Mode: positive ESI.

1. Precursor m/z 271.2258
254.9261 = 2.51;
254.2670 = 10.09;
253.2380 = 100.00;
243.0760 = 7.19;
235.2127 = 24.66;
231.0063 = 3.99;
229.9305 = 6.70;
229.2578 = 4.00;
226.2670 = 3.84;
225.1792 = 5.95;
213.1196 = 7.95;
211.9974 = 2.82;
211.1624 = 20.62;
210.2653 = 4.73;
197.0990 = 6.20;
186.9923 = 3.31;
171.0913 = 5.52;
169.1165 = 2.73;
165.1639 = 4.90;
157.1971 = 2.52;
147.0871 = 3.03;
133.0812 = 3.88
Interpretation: Best ion formula, uncertain: C16H31O3+. A better scan would help confirm this. Much of the strong signal is not assigned to this ion. Elutes at 2.1 min.

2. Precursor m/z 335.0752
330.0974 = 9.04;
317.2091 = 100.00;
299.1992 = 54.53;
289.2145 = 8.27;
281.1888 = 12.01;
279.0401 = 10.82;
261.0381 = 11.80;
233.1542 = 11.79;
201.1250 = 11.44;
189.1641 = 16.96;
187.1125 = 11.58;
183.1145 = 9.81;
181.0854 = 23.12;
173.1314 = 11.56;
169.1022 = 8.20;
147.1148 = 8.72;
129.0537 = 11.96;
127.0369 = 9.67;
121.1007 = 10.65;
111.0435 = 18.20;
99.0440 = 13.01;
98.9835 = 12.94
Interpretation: Low-mass fragments fit 121.1007 C9H13+, 111.0435 C6H7O2+, 99.0440 C5H7O2+. No formula scored well. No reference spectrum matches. Elutes at 2.6 min.

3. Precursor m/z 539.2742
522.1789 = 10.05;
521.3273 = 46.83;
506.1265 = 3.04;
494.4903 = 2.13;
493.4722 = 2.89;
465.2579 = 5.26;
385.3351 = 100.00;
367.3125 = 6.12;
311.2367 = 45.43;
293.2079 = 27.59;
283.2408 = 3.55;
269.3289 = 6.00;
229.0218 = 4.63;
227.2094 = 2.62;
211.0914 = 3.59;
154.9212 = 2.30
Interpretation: Best ion formula, uncertain: C28H44O8P+. This ion alone may not settle the call. Much of the strong signal is not assigned to this ion. Elutes at 2.9 min.

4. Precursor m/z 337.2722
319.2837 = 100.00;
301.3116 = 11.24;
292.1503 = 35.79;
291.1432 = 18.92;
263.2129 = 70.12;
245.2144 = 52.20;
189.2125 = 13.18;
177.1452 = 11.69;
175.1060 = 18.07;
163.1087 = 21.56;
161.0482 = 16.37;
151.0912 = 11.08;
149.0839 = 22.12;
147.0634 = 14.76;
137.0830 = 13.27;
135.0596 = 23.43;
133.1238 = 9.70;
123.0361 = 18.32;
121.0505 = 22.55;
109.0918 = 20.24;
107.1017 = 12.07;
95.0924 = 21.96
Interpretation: Composition C21H37O3+; not identified further. A better scan would help confirm this. Much of the strong signal is not assigned to this ion. Elutes at 2.9 min.

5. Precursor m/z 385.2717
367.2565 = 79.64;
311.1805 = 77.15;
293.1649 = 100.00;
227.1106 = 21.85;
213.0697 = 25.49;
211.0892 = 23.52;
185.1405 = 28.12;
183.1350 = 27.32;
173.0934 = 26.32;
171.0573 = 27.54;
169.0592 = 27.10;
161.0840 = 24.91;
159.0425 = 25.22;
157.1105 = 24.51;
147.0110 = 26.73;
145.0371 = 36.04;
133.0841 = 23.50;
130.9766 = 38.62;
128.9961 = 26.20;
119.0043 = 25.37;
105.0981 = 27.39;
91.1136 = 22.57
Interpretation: Composition C25H37O3+; not identified further. A better scan would help confirm this. Much of the strong signal is not assigned to this ion. Elutes at 3.0 min.

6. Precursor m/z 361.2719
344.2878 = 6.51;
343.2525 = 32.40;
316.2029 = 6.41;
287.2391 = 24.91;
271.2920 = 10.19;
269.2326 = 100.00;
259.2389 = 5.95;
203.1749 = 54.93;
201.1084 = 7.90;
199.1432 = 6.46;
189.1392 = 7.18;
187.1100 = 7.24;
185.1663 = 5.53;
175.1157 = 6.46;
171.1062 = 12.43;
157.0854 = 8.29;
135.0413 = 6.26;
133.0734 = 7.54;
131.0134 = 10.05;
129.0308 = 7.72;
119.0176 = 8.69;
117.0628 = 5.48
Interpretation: Best ion formula, uncertain: C23H37O3+. Much of the strong signal is not assigned to this ion. Elutes at 3.0 min.

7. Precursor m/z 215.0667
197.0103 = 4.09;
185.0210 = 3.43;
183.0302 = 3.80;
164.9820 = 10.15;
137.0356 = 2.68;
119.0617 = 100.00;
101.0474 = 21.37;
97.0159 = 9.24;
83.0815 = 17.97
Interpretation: Ranked ion formulas (unconfirmed): C6H16O6P+ (score 0.55, explains 41%). Top candidate: [M+H]+ of C6H15O6P. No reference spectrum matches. Elutes at 3.1 min.

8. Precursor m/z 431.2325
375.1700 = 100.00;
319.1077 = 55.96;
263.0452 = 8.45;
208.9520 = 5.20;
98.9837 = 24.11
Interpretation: Neutral losses: C4H8 to 375.1700. Ranked ion formulas (unconfirmed): C25H36O4P+ (score 0.12, explains 81%). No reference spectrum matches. Elutes at 3.1 min.

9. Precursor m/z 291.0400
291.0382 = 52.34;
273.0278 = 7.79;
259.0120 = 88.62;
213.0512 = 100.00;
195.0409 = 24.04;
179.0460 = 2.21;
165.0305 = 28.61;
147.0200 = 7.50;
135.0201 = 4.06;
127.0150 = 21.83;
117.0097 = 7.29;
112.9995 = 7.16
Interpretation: Reads as metal adduct ion. Confidence 0.52. Elutes at 3.1 min.

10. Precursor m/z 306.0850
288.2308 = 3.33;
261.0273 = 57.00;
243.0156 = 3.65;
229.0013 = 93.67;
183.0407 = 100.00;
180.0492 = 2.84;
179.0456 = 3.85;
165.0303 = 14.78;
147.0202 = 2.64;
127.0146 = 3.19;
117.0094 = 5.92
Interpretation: Neutral losses: C2H7N to 261.0273. Ranked ion formulas (unconfirmed): C8H22NO7P2+ (score 0.09, explains 92%). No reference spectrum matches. Elutes at 3.2 min.

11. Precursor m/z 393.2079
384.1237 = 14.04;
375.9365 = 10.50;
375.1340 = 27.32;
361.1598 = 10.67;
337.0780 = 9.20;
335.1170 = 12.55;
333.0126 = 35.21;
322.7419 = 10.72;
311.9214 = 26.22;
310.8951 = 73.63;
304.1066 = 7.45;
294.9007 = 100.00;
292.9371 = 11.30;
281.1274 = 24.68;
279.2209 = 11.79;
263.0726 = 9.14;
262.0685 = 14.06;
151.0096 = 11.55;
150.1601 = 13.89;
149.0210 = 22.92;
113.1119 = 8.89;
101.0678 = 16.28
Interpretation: Best ion formula, uncertain: C16H34NaO9+. This ion alone may not settle the call. Much of the strong signal is not assigned to this ion. Elutes at 3.4 min.

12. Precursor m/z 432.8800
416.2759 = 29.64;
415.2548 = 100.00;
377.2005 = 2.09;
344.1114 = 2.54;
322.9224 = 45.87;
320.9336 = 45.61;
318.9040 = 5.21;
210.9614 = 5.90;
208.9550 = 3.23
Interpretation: Reads as inorganic or metal-containing ion. A better scan would help confirm this. Confidence 0.78. Elutes at 3.6 min.

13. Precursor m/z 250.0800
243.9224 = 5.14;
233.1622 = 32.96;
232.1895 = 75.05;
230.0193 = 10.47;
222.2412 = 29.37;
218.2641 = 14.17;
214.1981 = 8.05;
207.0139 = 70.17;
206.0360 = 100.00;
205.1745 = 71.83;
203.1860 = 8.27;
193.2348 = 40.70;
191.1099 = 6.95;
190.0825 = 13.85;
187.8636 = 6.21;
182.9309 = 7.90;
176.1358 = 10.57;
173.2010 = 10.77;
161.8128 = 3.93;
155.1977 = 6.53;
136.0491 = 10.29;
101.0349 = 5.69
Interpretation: Low-mass fragments fit 136.0491 C6H6N3O+. No formula scored well. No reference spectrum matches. Elutes at 3.6 min.

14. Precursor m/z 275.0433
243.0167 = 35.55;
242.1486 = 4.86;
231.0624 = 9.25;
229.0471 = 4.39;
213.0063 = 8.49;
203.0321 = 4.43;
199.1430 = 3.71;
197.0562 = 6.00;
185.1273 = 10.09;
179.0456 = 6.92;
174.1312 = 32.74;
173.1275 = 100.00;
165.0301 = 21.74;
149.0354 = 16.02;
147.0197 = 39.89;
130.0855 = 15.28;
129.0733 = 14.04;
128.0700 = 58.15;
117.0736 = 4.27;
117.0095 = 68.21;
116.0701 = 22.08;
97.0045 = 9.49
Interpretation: Neutral losses: CH4O to 243.0167. Low-mass fragments fit 128.0700 C6H10NO2+, 116.0701 C5H10NO2+. No formula scored well. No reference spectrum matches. Elutes at 3.8 min.

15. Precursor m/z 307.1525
290.2099 = 4.59;
289.2336 = 3.73;
275.1263 = 58.98 "C16H19O4+ (CH4O lost)";
257.1175 = 3.16;
233.1157 = 13.10 "C14H17O3+ (C3H6O2 lost)";
215.1051 = 6.77 "C14H15O2+ (C3H8O3 lost)";
207.1003 = 11.41 "C12H15O3+";
205.1217 = 3.36;
201.0897 = 12.17 "C13H13O2+";
191.1044 = 3.99;
173.0959 = 5.11 "C12H13O+";
159.0792 = 5.76 "C11H11O+";
155.1233 = 3.00;
153.1377 = 16.43;
151.0748 = 4.88 "C9H11O2+";
141.0540 = 11.46 "C7H9O3+";
137.0590 = 5.97 "C8H9O2+";
135.1166 = 3.02;
121.1011 = 3.39;
121.0282 = 3.67;
113.0592 = 100.00 "C6H9O2+";
99.0436 = 12.29 "C5H7O2+"
Interpretation: Best ion formula, uncertain: C17H23O5+. Confidence 0.74. Elutes at 4.8 min.

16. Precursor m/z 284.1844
267.1837 = 36.84;
266.2802 = 47.56;
252.1999 = 4.25;
248.2291 = 7.38;
242.2960 = 7.44;
239.1636 = 100.00 "C14H23O3+ (CH3NO lost)";
238.2237 = 2.85;
228.0938 = 2.08;
225.2385 = 4.58;
224.1842 = 3.28;
202.9715 = 2.57;
199.2227 = 3.74;
152.0826 = 3.06;
138.0358 = 2.56
Interpretation: Best ion formula, uncertain: C15H26NO4+. Confidence 0.66. Elutes at 5.6 min.

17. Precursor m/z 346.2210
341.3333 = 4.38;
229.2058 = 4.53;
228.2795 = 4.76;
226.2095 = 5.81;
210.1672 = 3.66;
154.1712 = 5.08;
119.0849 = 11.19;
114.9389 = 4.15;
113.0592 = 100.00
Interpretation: Low-mass fragments fit 119.0849 C9H11+, 113.0592 C6H9O2+. Ranked ion formulas (unconfirmed): C17H32NO6+ (score 0.25, explains 55%). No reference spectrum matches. Elutes at 6.6 min.

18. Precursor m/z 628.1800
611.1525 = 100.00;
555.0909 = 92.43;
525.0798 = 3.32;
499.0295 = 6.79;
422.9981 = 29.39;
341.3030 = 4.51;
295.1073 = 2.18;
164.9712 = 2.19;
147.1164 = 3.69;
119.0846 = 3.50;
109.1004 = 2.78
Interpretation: Neutral losses: NH3 to 611.1525. Ranked ion formulas (unconfirmed): C34H31ClN3O7+ (score 0.16, explains 79%). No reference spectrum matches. Elutes at 7.0 min.

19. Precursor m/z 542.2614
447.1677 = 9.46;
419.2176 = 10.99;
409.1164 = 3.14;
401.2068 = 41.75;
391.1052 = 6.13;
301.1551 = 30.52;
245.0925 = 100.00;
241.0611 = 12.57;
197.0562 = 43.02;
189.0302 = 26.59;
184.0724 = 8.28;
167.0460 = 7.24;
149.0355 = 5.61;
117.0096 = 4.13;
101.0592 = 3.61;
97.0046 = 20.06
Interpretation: Ranked ion formulas (unconfirmed): C30H41NO6P+ (score 0.08, explains 92%). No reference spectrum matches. Elutes at 7.1 min.

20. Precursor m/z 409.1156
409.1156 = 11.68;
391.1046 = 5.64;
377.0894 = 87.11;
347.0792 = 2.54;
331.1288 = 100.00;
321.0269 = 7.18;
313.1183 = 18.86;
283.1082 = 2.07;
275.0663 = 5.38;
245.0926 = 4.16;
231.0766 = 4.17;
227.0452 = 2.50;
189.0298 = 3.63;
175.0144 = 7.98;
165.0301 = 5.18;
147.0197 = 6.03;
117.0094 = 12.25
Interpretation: Reads as metal adduct ion. Confidence 0.80. Elutes at 7.2 min.

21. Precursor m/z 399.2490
299.1604 = 6.71 "C12H28O6P+";
296.2929 = 3.22;
213.0535 = 10.96;
199.0716 = 100.00 "C6H16O5P+";
143.0096 = 44.53 "C2H8O5P+";
129.0540 = 9.33 "C6H9O3+";
124.9991 = 16.43 "C2H6O4P+";
116.8660 = 2.15;
111.0435 = 19.08 "C6H7O2+";
101.0956 = 28.96 "C6H13O+";
101.0593 = 10.98 "C5H9O2+";
98.9837 = 40.33 "H4O4P+"
Interpretation: [M+H]+ of C18H39O7P; probably Tri(butoxyethyl)phosphate, CCCCOCCOP(=O)(OCCOCCCC)OCCOCCCC or a near isomer. Class: Organic phosphoric acids and derivatives. Confidence 0.87. Elutes at 7.2 min.
Candidates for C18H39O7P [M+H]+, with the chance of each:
Tri(butoxyethyl)phosphate, CCCCOCCOP(=O)(OCCOCCCC)OCCOCCCC 44%
none of these 56%

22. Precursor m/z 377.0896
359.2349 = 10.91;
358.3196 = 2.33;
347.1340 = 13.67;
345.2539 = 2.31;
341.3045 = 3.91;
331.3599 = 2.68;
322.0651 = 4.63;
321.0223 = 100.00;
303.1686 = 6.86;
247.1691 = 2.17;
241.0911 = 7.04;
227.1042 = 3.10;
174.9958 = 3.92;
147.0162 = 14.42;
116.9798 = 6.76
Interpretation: Probably not a sample metabolite as such: calcium adduct ion, CaC17H21O7+. A better scan would help confirm this. Confidence 0.77. Elutes at 7.5 min.

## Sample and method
Organism: Mus musculus
Instrument: LTQ Orbitrap Velos
Material: lung
Method: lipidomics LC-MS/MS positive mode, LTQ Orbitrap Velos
Time: 7 days
Study: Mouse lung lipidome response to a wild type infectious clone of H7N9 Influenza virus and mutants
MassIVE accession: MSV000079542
